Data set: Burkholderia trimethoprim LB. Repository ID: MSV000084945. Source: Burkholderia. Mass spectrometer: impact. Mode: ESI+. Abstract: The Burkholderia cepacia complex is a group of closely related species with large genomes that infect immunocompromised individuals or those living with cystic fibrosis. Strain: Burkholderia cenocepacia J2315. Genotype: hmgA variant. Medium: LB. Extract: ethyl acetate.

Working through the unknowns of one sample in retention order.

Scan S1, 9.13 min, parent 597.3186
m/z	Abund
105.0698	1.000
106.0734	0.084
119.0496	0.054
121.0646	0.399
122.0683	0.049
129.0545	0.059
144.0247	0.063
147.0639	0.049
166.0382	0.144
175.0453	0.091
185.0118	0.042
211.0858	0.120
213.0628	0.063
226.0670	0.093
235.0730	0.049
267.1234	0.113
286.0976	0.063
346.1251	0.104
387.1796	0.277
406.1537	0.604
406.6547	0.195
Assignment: Low-mass fragments fit 129.0545 C6H9O3+, 121.0646 C8H9O+, 105.0698 C8H9+. No confident formula. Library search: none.

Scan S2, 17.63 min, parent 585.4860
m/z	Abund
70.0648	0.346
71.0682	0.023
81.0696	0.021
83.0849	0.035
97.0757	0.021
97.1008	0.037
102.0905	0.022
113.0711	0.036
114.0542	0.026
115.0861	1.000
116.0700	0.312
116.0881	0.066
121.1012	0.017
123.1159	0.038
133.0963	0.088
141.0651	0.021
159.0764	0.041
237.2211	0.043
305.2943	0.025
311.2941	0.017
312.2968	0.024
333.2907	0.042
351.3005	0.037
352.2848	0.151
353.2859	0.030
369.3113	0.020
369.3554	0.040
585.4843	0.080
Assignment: Ion formula probably C33H65N2O6+. Likely class: Carboxylic acids and derivatives. Confidence 0.73.
Annotated peaks: 70.0648 C4H8N+; 115.0861 C5H11N2O+; 116.0700 C5H10NO2+; 133.0963 C5H13N2O2+; 159.0764 C6H11N2O3+; 237.2211 C16H29O+; 352.2848 C21H38NO3+; 585.4843 precursor

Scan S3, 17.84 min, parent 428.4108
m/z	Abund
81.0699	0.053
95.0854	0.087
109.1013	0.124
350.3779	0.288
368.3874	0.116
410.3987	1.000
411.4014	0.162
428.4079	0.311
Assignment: Probably Cer 26:0;O2, C26H53NO3, as [M+H]+. Confidence 0.83.
Annotated peaks: 81.0699 C6H9+; 95.0854 C7H11+; 109.1013 C8H13+; 350.3779 C24H48N+; 368.3874 C24H50NO+; 410.3987 C26H52NO2+; 428.4079 precursor

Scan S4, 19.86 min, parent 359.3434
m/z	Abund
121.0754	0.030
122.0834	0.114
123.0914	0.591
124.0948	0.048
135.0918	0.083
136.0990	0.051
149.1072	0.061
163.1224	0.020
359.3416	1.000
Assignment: Tentative formulas, best first: C24H43N2+ (91% of fragment height). Under C24H43N2+: fragment formulas: 149.1072 C9H13N2+, 135.0918 C8H11N2+, 123.0914 C7H11N2+, 121.0754 C7H9N2+. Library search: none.

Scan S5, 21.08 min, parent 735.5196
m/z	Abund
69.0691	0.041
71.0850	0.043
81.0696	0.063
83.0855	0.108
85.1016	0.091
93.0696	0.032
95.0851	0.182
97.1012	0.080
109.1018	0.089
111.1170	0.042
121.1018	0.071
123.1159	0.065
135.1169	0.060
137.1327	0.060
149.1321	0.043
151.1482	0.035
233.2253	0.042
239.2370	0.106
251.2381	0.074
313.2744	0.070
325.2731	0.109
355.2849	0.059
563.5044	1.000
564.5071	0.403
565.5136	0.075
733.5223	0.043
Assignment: Composition C39H76O10P+; not identified further.
